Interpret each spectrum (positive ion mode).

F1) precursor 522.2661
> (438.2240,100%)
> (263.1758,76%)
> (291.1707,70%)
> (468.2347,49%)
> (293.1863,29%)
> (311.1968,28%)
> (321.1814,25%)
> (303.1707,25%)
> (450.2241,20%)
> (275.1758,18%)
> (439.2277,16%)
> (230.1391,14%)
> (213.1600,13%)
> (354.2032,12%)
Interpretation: Neutral losses: 3 H2O to 468.2347. Retention time: 0.6 min.

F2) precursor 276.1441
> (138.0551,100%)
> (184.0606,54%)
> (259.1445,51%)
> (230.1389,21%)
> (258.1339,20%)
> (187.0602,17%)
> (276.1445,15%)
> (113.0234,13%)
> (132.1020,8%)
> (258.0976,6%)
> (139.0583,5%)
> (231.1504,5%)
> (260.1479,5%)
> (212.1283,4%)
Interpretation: Likely formula C12H21NO6 ([M+H]+, ion C12H22NO6+). Confidence 0.86. Retention time: 0.6 min.
Peak assignments: 113.0234: C5H5O3+; 132.1020: C6H14NO2+; 138.0551: C7H8NO2+; 187.0602: C8H11O5+ loss of C4H11NO; 212.1283: C11H18NO3+ loss of CH2O2 + H2O; 230.1389: C11H20NO4+ loss of CH2O2; 258.1339: C12H20NO5+ loss of H2O; 276.1445: C12H22NO6+ precursor

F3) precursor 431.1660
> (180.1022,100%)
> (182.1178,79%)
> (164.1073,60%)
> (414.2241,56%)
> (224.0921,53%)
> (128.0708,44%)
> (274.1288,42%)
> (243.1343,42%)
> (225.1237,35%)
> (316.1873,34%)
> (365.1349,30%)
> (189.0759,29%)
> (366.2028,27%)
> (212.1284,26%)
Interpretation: Tentative composition C18H27N2O10+. Confidence 0.54. Retention time: 0.6 min.
Peak assignments: 128.0708: C6H10NO2+; 164.1073: C10H14NO+; 180.1022: C10H14NO2+; 182.1178: C10H16NO2+; 189.0759: C8H13O5+; 212.1284: C11H18NO3+; 224.0921: C11H14NO4+; 225.1237: C11H17N2O3+; 243.1343: C11H19N2O4+; 274.1288: C12H20NO6+; 365.1349: C17H21N2O7+ loss of CH6O3

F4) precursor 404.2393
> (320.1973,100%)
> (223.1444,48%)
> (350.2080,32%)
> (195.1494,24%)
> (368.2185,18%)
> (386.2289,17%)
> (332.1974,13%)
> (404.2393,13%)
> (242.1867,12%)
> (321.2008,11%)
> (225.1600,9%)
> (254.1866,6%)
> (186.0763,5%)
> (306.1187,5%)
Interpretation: Likely formula C18H33N3O7 ([M+H]+, ion C18H34N3O7+). Confidence 0.81. Retention time: 0.6 min.
Peak assignments: 186.0763: C8H12NO4+; 195.1494: C11H19N2O+; 223.1444: C12H19N2O2+; 225.1600: C12H21N2O2+; 242.1867: C12H24N3O2+; 254.1866: C13H24N3O2+; 320.1973: C17H26N3O3+ loss of CH8O4; 332.1974: C18H26N3O3+ loss of H8O4; 350.2080: C18H28N3O4+ loss of 3 H2O; 368.2185: C18H30N3O5+ loss of 2 H2O; 386.2289: C18H32N3O6+ loss of H2O; 404.2393: C18H34N3O7+ precursor

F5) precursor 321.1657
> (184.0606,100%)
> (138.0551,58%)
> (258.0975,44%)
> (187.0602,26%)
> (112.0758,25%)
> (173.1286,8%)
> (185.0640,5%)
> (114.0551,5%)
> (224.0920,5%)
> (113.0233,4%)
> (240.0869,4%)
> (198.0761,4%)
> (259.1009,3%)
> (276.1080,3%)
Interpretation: Fragments with one fitting formula: 173.1286 C8H17N2O2+, 112.0758 C6H10NO+. Retention time: 0.6 min.

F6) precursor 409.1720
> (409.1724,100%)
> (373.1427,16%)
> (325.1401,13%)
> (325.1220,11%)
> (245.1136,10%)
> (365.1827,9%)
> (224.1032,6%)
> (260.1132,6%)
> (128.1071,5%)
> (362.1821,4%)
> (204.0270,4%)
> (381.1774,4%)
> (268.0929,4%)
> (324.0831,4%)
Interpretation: Tentative composition C18H25N4O7+. A better scan would help confirm this. Confidence 0.71. Retention time: 0.6 min.
Peak assignments: 128.1071: C7H14NO+; 204.0270: C7H8O7+•; 224.1032: C10H14N3O3+; 245.1136: C10H17N2O5+; 260.1132: C11H18NO6+; 268.0929: C11H14N3O5+; 324.0831: C13H14N3O7+ loss of C5H11N; 325.1401: C15H21N2O6+ loss of C3H4N2O; 365.1827: C17H25N4O5+ loss of CO2; 381.1774: C17H25N4O6+ loss of CO; 409.1724: C18H25N4O7+ precursor

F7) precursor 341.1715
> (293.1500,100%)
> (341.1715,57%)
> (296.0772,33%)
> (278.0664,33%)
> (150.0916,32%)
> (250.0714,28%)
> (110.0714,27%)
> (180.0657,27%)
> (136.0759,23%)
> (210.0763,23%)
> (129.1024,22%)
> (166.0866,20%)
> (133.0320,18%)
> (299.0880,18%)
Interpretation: Likely formula C16H24N2O6 ([M+H]+, ion C16H25N2O6+). Confidence 0.75. Retention time: 0.6 min.
Peak assignments: 136.0759: C8H10NO+; 150.0916: C9H12NO+; 166.0866: C9H12NO2+; 180.0657: C9H10NO3+; 210.0763: C10H12NO4+; 293.1500: C15H21N2O4+ loss of CH4O2; 341.1715: C16H25N2O6+ precursor

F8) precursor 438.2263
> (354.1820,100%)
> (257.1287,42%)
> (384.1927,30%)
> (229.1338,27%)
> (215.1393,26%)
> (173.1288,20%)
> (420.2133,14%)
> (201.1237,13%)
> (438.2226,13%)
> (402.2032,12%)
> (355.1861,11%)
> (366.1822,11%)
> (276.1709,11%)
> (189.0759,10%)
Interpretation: Fragments with one fitting formula: 173.1288 C8H17N2O2+. Retention time: 0.7 min.

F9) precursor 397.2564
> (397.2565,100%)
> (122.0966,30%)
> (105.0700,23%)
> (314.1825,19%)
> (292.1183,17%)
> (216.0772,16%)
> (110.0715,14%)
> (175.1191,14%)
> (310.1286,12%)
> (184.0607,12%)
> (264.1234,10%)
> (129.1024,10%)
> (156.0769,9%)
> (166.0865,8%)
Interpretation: Tentative composition C18H33N6O4+. A better scan would help confirm this. Confidence 0.74. Retention time: 0.7 min.
Peak assignments: 105.0700: C8H9+; 110.0715: C5H8N3+; 122.0966: C8H12N+; 156.0769: C6H10N3O2+; 166.0865: C9H12NO2+; 175.1191: C6H15N4O2+; 184.0607: C8H10NO4+; 216.0772: C11H10N3O2+; 264.1234: C14H18NO4+; 314.1825: C13H24N5O4+ loss of C5H9N; 397.2565: C18H33N6O4+ precursor

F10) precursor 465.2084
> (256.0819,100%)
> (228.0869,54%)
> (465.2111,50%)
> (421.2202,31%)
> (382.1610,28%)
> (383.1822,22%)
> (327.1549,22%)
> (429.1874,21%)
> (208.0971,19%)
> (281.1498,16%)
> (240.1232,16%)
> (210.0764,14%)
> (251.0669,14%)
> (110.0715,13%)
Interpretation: Likely formula C20H28N6O7 ([M+H]+, ion C20H29N6O7+). A better scan would help confirm this. Confidence 0.79. Retention time: 0.7 min.
Peak assignments: 110.0715: C5H8N3+; 208.0971: C11H14NO3+; 210.0764: C10H12NO4+; 228.0869: C10H14NO5+; 240.1232: C12H18NO4+; 256.0819: C11H14NO6+; 281.1498: C14H21N2O4+; 327.1549: C15H23N2O6+; 382.1610: C17H24N3O7+ loss of C3H5N3; 421.2202: C19H29N6O5+ loss of CO2; 429.1874: C20H25N6O5+ loss of 2 H2O; 465.2111: C20H29N6O7+ precursor

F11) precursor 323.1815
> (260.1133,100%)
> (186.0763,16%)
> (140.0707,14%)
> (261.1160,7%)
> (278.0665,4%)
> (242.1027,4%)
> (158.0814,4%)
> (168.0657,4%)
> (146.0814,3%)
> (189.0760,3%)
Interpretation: Tentative composition C13H27N2O7+. Another ion of the same compound would help confirm this. Confidence 0.55. Retention time: 0.7 min.
Peak assignments: 140.0707: C7H10NO2+; 242.1027: C11H16NO5+ loss of C2H11NO2; 260.1133: C11H18NO6+ loss of C2H9NO

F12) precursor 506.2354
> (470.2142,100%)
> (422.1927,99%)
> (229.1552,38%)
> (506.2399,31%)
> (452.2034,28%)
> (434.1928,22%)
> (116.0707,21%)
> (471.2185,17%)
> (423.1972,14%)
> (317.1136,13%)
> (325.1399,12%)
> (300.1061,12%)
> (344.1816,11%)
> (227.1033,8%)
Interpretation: Likely formula C21H35N3O11 ([M+H]+, ion C21H36N3O11+). A better scan would help confirm this. Confidence 0.71. Retention time: 0.7 min.
Peak assignments: 116.0707: C5H10NO2+; 227.1033: C10H15N2O4+; 229.1552: C11H21N2O3+; 325.1399: C15H21N2O6+; 344.1816: C15H26N3O6+; 422.1927: C20H28N3O7+ loss of CH8O4; 434.1928: C21H28N3O7+ loss of H8O4; 452.2034: C21H30N3O8+ loss of 3 H2O; 470.2142: C21H32N3O9+ loss of 2 H2O; 506.2399: C21H36N3O11+ precursor

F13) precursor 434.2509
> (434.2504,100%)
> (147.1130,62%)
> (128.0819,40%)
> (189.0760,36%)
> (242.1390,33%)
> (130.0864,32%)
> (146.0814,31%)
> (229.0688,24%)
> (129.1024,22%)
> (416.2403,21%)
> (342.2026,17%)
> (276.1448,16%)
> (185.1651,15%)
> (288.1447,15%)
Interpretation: Likely formula C19H35N3O8 ([M+H]+, ion C19H36N3O8+). A better scan would help confirm this. Confidence 0.76. Retention time: 0.7 min.
Peak assignments: 128.0819: C5H10N3O+; 130.0864: C6H12NO2+; 146.0814: C6H12NO3+; 147.1130: C6H15N2O2+; 185.1651: C10H21N2O+; 189.0760: C8H13O5+; 229.0688: C8H11N3O5+•; 242.1390: C12H20NO4+; 276.1448: C12H22NO6+; 288.1447: C13H22NO6+; 342.2026: C16H28N3O5+ loss of C3H8O3; 416.2403: C19H34N3O7+ loss of H2O; 434.2504: C19H36N3O8+ precursor

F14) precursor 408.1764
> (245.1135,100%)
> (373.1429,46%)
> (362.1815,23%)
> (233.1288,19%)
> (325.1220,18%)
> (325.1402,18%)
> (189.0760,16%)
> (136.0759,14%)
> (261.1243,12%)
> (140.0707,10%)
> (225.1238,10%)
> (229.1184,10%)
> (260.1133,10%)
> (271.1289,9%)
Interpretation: Likely Tyr-Pro-Glu, NC(Cc1ccc(O)cc1)C(=O)N1CCCC1C(=O)NC(CCC(=O)O)C(=O)O or a close isomer (C19H25N3O7, [M+H]+). Confidence 0.79. Retention time: 0.7 min.
Peak assignments: 136.0759: C8H10NO+; 140.0707: C7H10NO2+; 189.0760: C8H13O5+; 225.1238: C11H17N2O3+; 229.1184: C10H17N2O4+; 233.1288: C13H17N2O2+; 245.1135: C10H17N2O5+; 260.1133: C11H18NO6+; 261.1243: C14H17N2O3+; 271.1289: C12H19N2O5+; 325.1402: C15H21N2O6+ loss of C4H5NO
Candidates for C19H25N3O7 [M+H]+, with the chance of each: 0.79 Tyr-Pro-Glu, NC(Cc1ccc(O)cc1)C(=O)N1CCCC1C(=O)NC(CCC(=O)O)C(=O)O; 0.21 none of these

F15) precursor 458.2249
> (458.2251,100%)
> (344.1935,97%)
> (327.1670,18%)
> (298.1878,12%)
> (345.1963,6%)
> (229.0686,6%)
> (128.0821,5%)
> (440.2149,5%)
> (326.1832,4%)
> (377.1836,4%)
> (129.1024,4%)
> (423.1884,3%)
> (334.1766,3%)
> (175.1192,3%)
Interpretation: Tentative composition C19H32N5O8+. Confidence 0.56. Retention time: 0.8 min.
Peak assignments: 128.0821: C5H10N3O+; 298.1878: C13H24N5O3+; 326.1832: C14H24N5O4+; 327.1670: C14H23N4O5+; 344.1935: C14H26N5O5+; 377.1836: C18H25N4O5+ loss of CH7NO3; 440.2149: C19H30N5O7+ loss of H2O; 458.2251: C19H32N5O8+ precursor

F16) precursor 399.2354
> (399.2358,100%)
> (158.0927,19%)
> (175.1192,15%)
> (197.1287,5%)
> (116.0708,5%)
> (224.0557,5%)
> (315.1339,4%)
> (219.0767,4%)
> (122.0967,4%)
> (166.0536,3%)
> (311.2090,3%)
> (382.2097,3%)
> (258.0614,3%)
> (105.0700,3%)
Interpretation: Tentatively CC(C)CC(NC(=O)C1CCC(=O)N1)C(=O)NC(CCCN=C(N)N)C(=O)O or a related isomer (C17H30N6O5, [M+H]+). Confidence 0.50. Retention time: 0.8 min.
Peak assignments: 105.0700: C8H9+; 116.0708: C5H10NO2+; 122.0967: C8H12N+; 158.0927: C6H12N3O2+; 166.0536: C11H6N2+•; 175.1192: C6H15N4O2+; 197.1287: C10H17N2O2+; 219.0767: C11H11N2O3+; 224.0557: C10H10NO5+; 311.2090: C15H27N4O3+ loss of C2H4N2O2; 382.2097: C17H28N5O5+ loss of NH3; 399.2358: C17H31N6O5+ precursor
Candidates for C17H30N6O5 [M+H]+, with the chance of each: 0.13 CC(C)CC(NC(=O)C1CCC(=O)N1)C(=O)NC(CCCN=C(N)N)C(=O)O; 0.87 none of these

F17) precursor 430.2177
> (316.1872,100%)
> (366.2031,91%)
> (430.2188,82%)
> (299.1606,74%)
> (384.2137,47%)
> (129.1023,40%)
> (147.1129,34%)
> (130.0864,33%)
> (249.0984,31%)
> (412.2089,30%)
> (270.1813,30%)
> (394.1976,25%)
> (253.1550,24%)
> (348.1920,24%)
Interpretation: Tentative formulas, best first: C19H32N3O8+ 0.63. The first would be C19H31N3O8 as [M+H]+. If C19H32N3O8+: main product ions: 412.2089 C19H30N3O7+, 394.1976 C19H28N3O6+, 384.2137 C18H30N3O6+, 366.2031 C18H28N3O5+, 348.1920 C18H26N3O4+, 316.1872 C14H26N3O5+, 299.1606 C14H23N2O5+, 270.1813 C13H24N3O3+, 253.1550 C13H21N2O3+, 147.1129 C6H15N2O2+, 130.0864 C6H12NO2+. Neutral losses: 2 H2O to 394.1976, CH2O2 + H2O to 366.2031. Retention time: 0.8 min.

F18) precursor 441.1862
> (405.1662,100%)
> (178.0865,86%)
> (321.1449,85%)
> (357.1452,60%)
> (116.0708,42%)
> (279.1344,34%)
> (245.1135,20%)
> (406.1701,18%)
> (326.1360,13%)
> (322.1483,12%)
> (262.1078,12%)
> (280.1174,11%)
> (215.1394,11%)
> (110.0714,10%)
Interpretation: Likely formula C20H28N2O9 ([M+H]+, ion C20H29N2O9+). A better scan would help confirm this. Confidence 0.73. Retention time: 0.8 min.
Peak assignments: 116.0708: C5H10NO2+; 178.0865: C10H12NO2+; 215.1394: C10H19N2O3+; 245.1135: C10H17N2O5+; 262.1078: C14H16NO4+; 279.1344: C14H19N2O4+; 280.1174: C14H18NO5+; 321.1449: C16H21N2O5+; 326.1360: C16H22O7+•; 357.1452: C19H21N2O5+ loss of CH8O4; 405.1662: C20H25N2O7+ loss of 2 H2O

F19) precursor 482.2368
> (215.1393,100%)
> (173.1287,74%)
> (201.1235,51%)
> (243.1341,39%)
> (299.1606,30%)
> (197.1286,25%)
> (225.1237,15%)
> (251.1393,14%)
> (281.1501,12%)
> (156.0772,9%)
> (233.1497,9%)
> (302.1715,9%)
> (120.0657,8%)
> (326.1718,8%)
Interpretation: Tentative composition C19H36N3O11+. Confidence 0.68. Retention time: 0.8 min.
Peak assignments: 120.0657: C4H10NO3+; 156.0772: C6H10N3O2+; 173.1287: C8H17N2O2+; 197.1286: C10H17N2O2+; 201.1235: C9H17N2O3+; 215.1393: C10H19N2O3+; 225.1237: C11H17N2O3+; 233.1497: C10H21N2O4+; 243.1341: C11H19N2O4+; 251.1393: C13H19N2O3+; 299.1606: C14H23N2O5+; 302.1715: C13H24N3O5+

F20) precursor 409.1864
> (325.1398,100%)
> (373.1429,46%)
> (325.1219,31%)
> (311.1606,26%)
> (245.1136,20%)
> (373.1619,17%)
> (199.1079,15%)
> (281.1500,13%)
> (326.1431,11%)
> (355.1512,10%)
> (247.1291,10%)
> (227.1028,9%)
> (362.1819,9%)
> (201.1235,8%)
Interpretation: Tentative composition C22H25N4O4+. A better scan would help confirm this. Retention time: 0.8 min.

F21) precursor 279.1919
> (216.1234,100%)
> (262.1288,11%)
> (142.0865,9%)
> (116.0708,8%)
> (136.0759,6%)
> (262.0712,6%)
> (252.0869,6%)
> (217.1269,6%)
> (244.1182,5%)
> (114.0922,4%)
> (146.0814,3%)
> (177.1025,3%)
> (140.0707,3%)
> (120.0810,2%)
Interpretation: Tentative formulas, best first: C12H27N2O5+ 0.15. Fragments with one fitting formula: 116.0708 C5H10NO2+. Retention time: 0.9 min.

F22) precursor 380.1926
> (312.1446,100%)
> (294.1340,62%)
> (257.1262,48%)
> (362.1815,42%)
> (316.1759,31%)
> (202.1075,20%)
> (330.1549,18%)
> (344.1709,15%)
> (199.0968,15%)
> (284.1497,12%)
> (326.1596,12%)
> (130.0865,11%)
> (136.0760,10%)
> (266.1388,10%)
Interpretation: Tentative composition C17H26N5O5+. A better scan would help confirm this. Confidence 0.73. Retention time: 0.9 min.
Peak assignments: 130.0865: C6H12NO2+; 136.0760: C8H10NO+; 199.0968: C10H15O4+; 202.1075: C9H16NO4+; 257.1262: C12H19NO5+•; 266.1388: C14H20NO4+; 294.1340: C15H20NO5+ loss of C2H6N4; 312.1446: C16H18N5O2+ loss of CH8O3; 316.1759: C16H22N5O2+ loss of CH2O2 + H2O; 326.1596: C14H22N4O5+•; 344.1709: C17H22N5O3+ loss of 2 H2O; 362.1815: C17H24N5O4+ loss of H2O
Candidates for C17H25N5O5 [M+H]+, with the chance of each: 0.17 CC(=O)NC(CCCN=C(N)N)C(=O)NC(Cc1ccc(O)cc1)C(=O)O; 0.83 none of these

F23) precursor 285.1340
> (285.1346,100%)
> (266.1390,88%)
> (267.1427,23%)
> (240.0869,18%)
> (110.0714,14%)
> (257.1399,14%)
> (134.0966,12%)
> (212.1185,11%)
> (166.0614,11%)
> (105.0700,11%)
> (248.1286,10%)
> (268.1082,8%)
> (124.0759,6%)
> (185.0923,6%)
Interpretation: Tentative composition C15H17N4O2+. Retention time: 0.9 min.

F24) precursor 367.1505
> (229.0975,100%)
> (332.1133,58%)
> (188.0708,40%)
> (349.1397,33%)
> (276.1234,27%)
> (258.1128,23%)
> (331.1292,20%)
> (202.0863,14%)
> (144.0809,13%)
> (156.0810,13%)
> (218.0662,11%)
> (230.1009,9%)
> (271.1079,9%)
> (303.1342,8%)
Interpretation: Likely 1-beta-D-Glucopyranosyl-L-tryptophan, NC(Cc1cn(C2OC(CO)C(O)C(O)C2O)c2ccccc12)C(=O)O or a close isomer (C17H22N2O7, [M+H]+). Confidence 0.84. Retention time: 0.9 min.
Peak assignments: 144.0809: C10H10N+; 156.0810: C11H10N+; 188.0708: C11H10NO2+; 202.0863: C12H12NO2+; 218.0662: C8H12NO6+; 229.0975: C13H13N2O2+; 258.1128: C15H16NO3+; 271.1079: C15H15N2O3+ loss of C2H8O4; 276.1234: C15H18NO4+ loss of C2H5NO3; 303.1342: C16H19N2O4+ loss of CH2O2 + H2O; 331.1292: C17H19N2O5+ loss of 2 H2O; 332.1133: C17H18NO6+ loss of H2O + NH3; 349.1397: C17H21N2O6+ loss of H2O
Candidates for C17H22N2O7 [M+H]+, with the chance of each: 0.30 Tryptophan 2-C-mannoside, NC(Cc1c(C2OC(CO)C(O)C(O)C2O)[nH]c2ccccc12)C(=O)O; 0.22 1-beta-D-Glucopyranosyl-L-tryptophan, NC(Cc1cn(C2OC(CO)C(O)C(O)C2O)c2ccccc12)C(=O)O; 0.03 O=C(O)C1Cc2c([nH]c3ccccc23)C(C(O)C(O)C(O)C(O)CO)N1; 0.45 none of these

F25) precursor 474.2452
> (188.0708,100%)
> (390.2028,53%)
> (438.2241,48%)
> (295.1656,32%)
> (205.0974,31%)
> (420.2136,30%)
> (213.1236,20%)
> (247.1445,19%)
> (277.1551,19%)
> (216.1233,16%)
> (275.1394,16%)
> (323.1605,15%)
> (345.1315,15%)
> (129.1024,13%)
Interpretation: Tentative composition C21H36N3O9+. Another ion of the same compound would help confirm this. Confidence 0.62. Retention time: 1.0 min.
Peak assignments: 188.0708: C11H10NO2+; 205.0974: C11H13N2O2+; 213.1236: C10H17N2O3+; 216.1233: C10H18NO4+; 247.1445: C14H19N2O2+; 277.1551: C15H21N2O3+; 295.1656: C15H23N2O4+; 323.1605: C16H23N2O5+; 390.2028: C20H28N3O5+ loss of CH8O4; 420.2136: C21H30N3O6+ loss of 3 H2O; 438.2241: C21H32N3O7+ loss of 2 H2O

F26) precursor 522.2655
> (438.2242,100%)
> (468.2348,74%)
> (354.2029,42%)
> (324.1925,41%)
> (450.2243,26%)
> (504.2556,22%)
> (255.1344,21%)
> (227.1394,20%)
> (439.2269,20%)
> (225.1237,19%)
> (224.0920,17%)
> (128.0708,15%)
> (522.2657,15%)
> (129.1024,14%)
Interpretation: Neutral losses: H2O to 504.2556, 3 H2O to 468.2348. Fragments with one fitting formula: 128.0708 C6H10NO2+. Retention time: 1.0 min.

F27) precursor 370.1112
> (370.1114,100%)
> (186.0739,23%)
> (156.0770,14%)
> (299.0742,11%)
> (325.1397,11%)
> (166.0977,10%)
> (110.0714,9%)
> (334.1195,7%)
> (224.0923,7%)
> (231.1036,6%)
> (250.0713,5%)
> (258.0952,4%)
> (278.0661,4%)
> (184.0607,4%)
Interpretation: The ion is C14H21NNaO9+. Another ion of the same compound would help confirm this. Retention time: 1.0 min.

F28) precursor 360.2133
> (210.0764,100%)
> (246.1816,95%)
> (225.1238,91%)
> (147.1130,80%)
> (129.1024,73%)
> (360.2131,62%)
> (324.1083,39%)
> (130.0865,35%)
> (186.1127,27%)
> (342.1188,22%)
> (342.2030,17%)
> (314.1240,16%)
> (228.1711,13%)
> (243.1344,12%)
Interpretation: Likely formula C16H29N3O6 ([M+H]+, ion C16H30N3O6+). Confidence 0.97. Retention time: 1.1 min.
Peak assignments: 130.0865: C6H12NO2+; 147.1130: C6H15N2O2+; 186.1127: C9H16NO3+; 225.1238: C11H17N2O3+; 228.1711: C11H22N3O2+; 243.1344: C11H19N2O4+; 246.1816: C11H24N3O3+; 342.2030: C16H28N3O5+ loss of H2O; 360.2131: C16H30N3O6+ precursor

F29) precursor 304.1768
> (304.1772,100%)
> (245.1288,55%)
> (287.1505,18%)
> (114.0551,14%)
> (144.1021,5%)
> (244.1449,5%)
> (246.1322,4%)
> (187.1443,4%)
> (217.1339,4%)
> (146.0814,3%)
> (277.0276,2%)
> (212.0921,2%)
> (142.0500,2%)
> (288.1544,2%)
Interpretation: Tentatively N=C(N)NCCCC1NC(=O)C(Cc2ccccc2)NC1=O or a related isomer (C15H21N5O2, [M+H]+). Likely class: Carboxylic acids and derivatives. Confidence 0.62. Retention time: 1.1 min.
Peak assignments: 114.0551: C5H8NO2+; 144.1021: C7H14NO2+; 187.1443: C9H19N2O2+; 217.1339: C13H17N2O+ loss of C2H5N3O; 244.1449: C14H18N3O+ loss of CH4N2O; 245.1288: C14H17N2O2+ loss of CH5N3; 287.1505: C15H19N4O2+ loss of NH3; 304.1772: C15H22N5O2+ precursor
Candidates for C15H21N5O2 [M+H]+, with the chance of each: 0.62 N=C(N)NCCCC1NC(=O)C(Cc2ccccc2)NC1=O; 0.38 none of these

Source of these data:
Source: Bradyrhizobium sp. CF659
Instrument: Q Exactive
Study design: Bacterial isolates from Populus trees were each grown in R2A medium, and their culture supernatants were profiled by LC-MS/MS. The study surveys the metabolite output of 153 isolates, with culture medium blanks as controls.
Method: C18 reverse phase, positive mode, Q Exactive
Medium: R2A
Extract: methanol-water (1:1)
Material: culture supernatant
Strain: Bradyrhizobium sp. CF659
Study: Populus trees 153 microbial isolates
Keywords: Populus tree, Plant-microbiome
